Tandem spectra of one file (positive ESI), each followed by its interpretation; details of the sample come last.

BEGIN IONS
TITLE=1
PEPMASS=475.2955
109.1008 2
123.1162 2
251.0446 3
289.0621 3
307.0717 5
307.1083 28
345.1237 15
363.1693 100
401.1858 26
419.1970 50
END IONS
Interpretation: Ion formula probably C28H44O4P+. (p = 0.66). Observed at 1135 s.
Possible structures for C28H43O4P [M+H]+ (probability): 0.30 bis(2,4-ditert-butylphenyl) hydrogen phosphate, CC(C)(C)c1ccc(OP(=O)(O)Oc2ccc(C(C)(C)C)cc2C(C)(C)C)c(C(C)(C)C)c1; 0.20 CC(C)(C)CC(C)(C)c1ccc(OP(=O)(O)Oc2ccc(C(C)(C)CC(C)(C)C)cc2)cc1; 0.50 other
Peak formulas, by exact mass: m/z 307.1083 C16H20O4P+ (C12H24 lost); m/z 363.1693 C20H28O4P+ (C8H16 lost)

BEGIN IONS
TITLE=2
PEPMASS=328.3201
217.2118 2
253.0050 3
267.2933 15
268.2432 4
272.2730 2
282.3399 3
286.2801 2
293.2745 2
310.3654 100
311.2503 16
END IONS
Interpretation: Ion formula probably C20H42NO2+. Much of the strong signal is not assigned to this ion. Observed at 1144 s.

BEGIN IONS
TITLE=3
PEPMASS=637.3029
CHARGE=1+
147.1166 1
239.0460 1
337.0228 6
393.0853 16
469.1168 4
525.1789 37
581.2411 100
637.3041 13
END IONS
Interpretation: Neutral losses: C4H8 to 581.2411. Tentative formulas, best first: C29H49O15+ 0.87. Top candidate: [M+H]+ of C29H48O15. Under C29H49O15+: main product ions: 581.2411 C25H41O15+, 525.1789 C21H33O15+, 469.1168 C17H25O15+, 393.0853 C11H21O15+, 337.0228 C7H13O15+. Observed at 1147 s.

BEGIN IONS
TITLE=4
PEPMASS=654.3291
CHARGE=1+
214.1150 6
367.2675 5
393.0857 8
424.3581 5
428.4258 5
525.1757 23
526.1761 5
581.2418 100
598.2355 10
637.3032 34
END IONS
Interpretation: Ion formula probably C33H54NO8P2+. (p = 0.58). Observed at 1155 s.
Possible structures for C33H50O8P2 [M+NH4]+ (probability): 0.33 CC(C)(C)c1ccc(OP2(=O)OCC3(CO2)COP(=O)(Oc2ccc(C(C)(C)C)cc2C(C)(C)C)OC3)c(C(C)(C)C)c1; 0.67 other
Peak formulas, by exact mass: m/z 393.0857 C15H23O8P2+; m/z 525.1757 C25H35O8P2+ (C8H19N lost); m/z 581.2418 C29H43O8P2+ (C4H11N lost); m/z 637.3032 C33H51O8P2+ (NH3 lost)

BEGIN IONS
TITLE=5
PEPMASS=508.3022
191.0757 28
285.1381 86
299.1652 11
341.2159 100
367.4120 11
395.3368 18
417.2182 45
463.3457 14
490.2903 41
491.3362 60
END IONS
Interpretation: Ion formula C31H42NO5+; adduct and structure open. A better scan would help confirm this. Observed at 1160 s.

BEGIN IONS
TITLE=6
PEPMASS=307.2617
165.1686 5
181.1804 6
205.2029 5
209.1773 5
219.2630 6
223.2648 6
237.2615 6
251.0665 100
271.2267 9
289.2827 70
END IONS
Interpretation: Ion formula C20H35O2+; adduct and structure open. A better scan would help confirm this. Much of the strong signal is not assigned to this ion. Observed at 1167 s.

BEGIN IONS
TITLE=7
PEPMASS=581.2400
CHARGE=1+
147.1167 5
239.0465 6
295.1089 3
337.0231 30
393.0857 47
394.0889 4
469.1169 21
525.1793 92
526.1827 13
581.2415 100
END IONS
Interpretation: Neutral losses: C4H8 to 525.1793. Fragments with one fitting formula: 147.1167 C11H15+. Observed at 1168 s.

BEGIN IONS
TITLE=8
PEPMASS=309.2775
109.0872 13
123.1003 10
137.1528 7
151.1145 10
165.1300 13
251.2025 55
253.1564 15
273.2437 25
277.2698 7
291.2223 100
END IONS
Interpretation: Ion formula C20H37O2+; adduct and structure open. A better scan would help confirm this. Much of the strong signal is not assigned to this ion. Observed at 1173 s.

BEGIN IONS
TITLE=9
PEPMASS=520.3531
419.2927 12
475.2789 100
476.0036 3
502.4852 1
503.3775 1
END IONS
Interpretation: Ion formula probably C30H51NO4P+. A better scan would help confirm this. Much of the strong signal is not assigned to this ion. Observed at 1174 s.

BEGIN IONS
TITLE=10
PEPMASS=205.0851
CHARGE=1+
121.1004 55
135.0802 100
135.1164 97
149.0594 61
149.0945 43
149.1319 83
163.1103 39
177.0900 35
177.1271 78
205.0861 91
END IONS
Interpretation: Ion formula probably C12H13O3+. Observed at 1176 s.

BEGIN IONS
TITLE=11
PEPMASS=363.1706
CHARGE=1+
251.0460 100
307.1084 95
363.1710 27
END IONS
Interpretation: Ion C20H28O4P+, likely [M+H]+ of C20H27O4P; structure open. Class: Organic phosphoric acids and derivatives. (p = 0.72). Observed at 1176 s.
Possible structures for C20H27O4P [M+H]+ (probability): 0.28 bis(4-tert-butylphenyl) hydrogen phosphate, CC(C)(C)c1ccc(OP(=O)(O)Oc2ccc(C(C)(C)C)cc2)cc1; 0.08 bis(2-tert-butylphenyl) hydrogen phosphate, CC(C)(C)c1ccccc1OP(=O)(O)Oc1ccccc1C(C)(C)C; 0.64 other
Peak formulas, by exact mass: m/z 251.0460 C12H12O4P+ (C8H16 lost); m/z 307.1084 C16H20O4P+ (C4H8 lost); m/z 363.1710 precursor

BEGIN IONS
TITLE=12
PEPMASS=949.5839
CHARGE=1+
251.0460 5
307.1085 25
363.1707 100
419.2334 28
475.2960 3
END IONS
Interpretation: Ion formula probably C56H87O8P2+. (p = 0.68). Observed at 1179 s.
Possible structures for C28H43O4P [2M+H]+ (probability): 0.30 bis(2,4-ditert-butylphenyl) hydrogen phosphate, CC(C)(C)c1ccc(OP(=O)(O)Oc2ccc(C(C)(C)C)cc2C(C)(C)C)c(C(C)(C)C)c1; 0.70 other
Peak formulas, by exact mass: m/z 251.0460 C12H12O4P+; m/z 307.1085 C16H20O4P+; m/z 363.1707 C20H28O4P+

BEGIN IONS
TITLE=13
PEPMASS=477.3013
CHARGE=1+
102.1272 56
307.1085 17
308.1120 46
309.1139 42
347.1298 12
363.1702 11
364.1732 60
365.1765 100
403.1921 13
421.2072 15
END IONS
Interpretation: Fragments with one fitting formula: 102.1272 C6H16N+. Observed at 1182 s.

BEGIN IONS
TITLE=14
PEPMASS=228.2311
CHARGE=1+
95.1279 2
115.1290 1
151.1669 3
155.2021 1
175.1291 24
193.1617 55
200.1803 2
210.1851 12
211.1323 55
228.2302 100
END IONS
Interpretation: Ion formula C14H30NO+; adduct and structure open. A better scan would help confirm this. Much of the strong signal is not assigned to this ion. Observed at 1184 s.

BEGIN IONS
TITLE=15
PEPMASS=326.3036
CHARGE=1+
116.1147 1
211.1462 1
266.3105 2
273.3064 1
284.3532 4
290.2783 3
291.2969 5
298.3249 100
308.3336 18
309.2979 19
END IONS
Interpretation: Ion formula C20H40NO2+; adduct and structure open. A better scan would help confirm this. Much of the strong signal is not assigned to this ion. Observed at 1185 s.

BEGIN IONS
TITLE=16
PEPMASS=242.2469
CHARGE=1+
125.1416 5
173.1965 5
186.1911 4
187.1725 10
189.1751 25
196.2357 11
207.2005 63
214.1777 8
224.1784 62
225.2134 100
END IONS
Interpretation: Ion formula probably C15H32NO+. A better scan would help confirm this. Observed at 1188 s.

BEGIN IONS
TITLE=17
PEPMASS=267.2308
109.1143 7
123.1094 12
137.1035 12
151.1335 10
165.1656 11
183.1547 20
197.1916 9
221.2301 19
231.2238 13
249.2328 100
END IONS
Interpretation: Ion formula probably C17H31O2+. A better scan would help confirm this. Much of the strong signal is not assigned to this ion. Observed at 1188 s.

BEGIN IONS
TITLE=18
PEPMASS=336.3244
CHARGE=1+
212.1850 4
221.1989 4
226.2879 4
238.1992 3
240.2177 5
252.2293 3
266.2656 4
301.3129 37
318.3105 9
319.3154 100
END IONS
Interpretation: Ion formula C22H42NO+; adduct and structure open. A better scan would help confirm this. Much of the strong signal is not assigned to this ion. Observed at 1192 s.

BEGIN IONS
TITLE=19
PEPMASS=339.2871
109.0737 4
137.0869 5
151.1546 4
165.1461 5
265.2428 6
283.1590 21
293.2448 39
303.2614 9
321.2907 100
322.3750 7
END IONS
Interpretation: Ion formula C21H39O3+; adduct and structure open. A better scan would help confirm this. Much of the strong signal is not assigned to this ion. Observed at 1196 s.

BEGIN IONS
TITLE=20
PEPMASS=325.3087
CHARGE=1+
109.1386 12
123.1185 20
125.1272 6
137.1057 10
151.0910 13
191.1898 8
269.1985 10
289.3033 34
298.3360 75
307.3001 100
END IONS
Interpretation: Ion formula C21H41O2+; adduct and structure open. A better scan would help confirm this. Much of the strong signal is not assigned to this ion. Observed at 1202 s.

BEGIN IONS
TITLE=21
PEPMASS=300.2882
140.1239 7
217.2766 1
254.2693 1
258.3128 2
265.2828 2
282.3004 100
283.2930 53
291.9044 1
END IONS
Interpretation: Ion formula C18H38NO2+; adduct and structure open. Much of the strong signal is not assigned to this ion. Observed at 1203 s.

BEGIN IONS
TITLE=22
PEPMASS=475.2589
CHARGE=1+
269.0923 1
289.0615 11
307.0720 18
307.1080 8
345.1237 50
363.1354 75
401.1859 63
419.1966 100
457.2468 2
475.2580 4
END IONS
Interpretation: Neutral losses: C4H8 to 419.1966. Tentative formulas, best first: C27H40O5P+ 0.48. Observed at 1206 s.

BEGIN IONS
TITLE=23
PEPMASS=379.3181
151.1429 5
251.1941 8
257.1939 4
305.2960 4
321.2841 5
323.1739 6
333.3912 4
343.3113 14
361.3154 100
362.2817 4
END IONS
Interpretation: Ion formula C24H43O3+; adduct and structure open. A better scan would help confirm this. Much of the strong signal is not assigned to this ion. Observed at 1209 s.

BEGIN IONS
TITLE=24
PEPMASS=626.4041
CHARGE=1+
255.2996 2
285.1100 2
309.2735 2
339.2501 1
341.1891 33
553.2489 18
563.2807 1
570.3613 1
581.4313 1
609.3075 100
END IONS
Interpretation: Ion formula C37H56NO7+; adduct and structure open. A better scan would help confirm this. Much of the strong signal is not assigned to this ion. Observed at 1210 s.

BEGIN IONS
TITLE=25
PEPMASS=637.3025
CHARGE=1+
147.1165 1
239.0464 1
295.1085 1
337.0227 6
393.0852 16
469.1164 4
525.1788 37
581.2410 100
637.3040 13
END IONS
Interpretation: Neutral losses: C4H8 to 581.2410. Tentative formulas, best first: C29H49O15+ 0.76. Top candidate: [M+H]+ of C29H48O15. Under C29H49O15+: main product ions: 581.2410 C25H41O15+, 525.1788 C21H33O15+, 469.1164 C17H25O15+, 393.0852 C11H21O15+, 337.0227 C7H13O15+. Observed at 1211 s.

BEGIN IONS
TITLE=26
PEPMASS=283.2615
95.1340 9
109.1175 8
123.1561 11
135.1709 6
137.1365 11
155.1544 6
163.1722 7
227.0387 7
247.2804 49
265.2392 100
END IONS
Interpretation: Ion formula probably C18H35O2+. Much of the strong signal is not assigned to this ion. Observed at 1214 s.

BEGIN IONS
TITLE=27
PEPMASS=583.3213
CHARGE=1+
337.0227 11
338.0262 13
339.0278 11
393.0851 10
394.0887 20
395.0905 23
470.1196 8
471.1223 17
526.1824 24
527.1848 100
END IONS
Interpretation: Ion formula C32H48NaO8+; adduct and structure open. A better scan would help confirm this. Much of the strong signal is not assigned to this ion. Observed at 1216 s.

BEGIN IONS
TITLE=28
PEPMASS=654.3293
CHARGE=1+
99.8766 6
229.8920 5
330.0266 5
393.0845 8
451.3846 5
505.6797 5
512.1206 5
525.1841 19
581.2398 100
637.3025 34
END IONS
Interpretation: Ion formula probably C33H54NO8P2+. This spectrum alone may not be enough to confirm it. (p = 0.61). Observed at 1217 s.
Possible structures for C33H50O8P2 [M+NH4]+ (probability): 0.30 CC(C)(C)c1ccc(OP2(=O)OCC3(CO2)COP(=O)(Oc2ccc(C(C)(C)C)cc2C(C)(C)C)OC3)c(C(C)(C)C)c1; 0.70 other
Peak formulas, by exact mass: m/z 330.0266 C12H14NO6P2+; m/z 393.0845 C15H23O8P2+; m/z 581.2398 C29H43O8P2+ (C4H11N lost); m/z 637.3025 C33H51O8P2+ (NH3 lost)

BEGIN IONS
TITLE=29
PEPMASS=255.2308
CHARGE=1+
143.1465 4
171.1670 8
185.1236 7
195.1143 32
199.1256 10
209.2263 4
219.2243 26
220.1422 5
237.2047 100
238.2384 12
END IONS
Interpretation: Ion formula probably C16H31O2+. Much of the strong signal is not assigned to this ion. Observed at 1223 s.

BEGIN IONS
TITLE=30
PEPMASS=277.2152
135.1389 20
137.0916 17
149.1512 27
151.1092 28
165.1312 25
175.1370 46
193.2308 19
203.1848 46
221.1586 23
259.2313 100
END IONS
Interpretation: Ion formula C18H29O2+; adduct and structure open. A better scan would help confirm this. Much of the strong signal is not assigned to this ion. Observed at 1224 s.

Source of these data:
Sample origin: Homo sapiens
Instrument: LTQ Orbitrap Velos
Preparation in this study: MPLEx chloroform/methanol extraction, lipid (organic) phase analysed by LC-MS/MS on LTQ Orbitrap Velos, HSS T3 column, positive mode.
Extract: MPLEx chloroform phase (lipids)
Material: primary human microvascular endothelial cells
Time: 36 h
Method: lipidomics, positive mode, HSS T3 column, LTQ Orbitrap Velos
Treatment: mock infection
Project: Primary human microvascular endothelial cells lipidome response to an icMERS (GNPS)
Keywords: omics, lipidomics, MERS-CoV
MassIVE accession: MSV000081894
